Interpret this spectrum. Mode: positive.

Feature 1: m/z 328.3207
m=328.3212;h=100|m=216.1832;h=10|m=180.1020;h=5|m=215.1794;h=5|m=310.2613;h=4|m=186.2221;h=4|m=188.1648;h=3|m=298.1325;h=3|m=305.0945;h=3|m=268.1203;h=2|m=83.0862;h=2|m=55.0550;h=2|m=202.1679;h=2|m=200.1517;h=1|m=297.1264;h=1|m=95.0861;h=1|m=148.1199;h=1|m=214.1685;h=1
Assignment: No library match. No formula scored well. Low-mass fragments fit 95.0861 C7H11+, 83.0862 C6H11+, 55.0550 C4H7+. Elutes at 264 s.

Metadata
Sample origin: Homo sapiens
Instrument: Q Exactive
Extract: methanol-water (1:1)
Time: visit T1
Clinical group: rheumatoid arthritis
Treatment: anti-inflammatory diet
Material: feces
Method: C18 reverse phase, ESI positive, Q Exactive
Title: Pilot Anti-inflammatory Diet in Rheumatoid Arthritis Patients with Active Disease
Tags: rheumatoid arthritis, diet
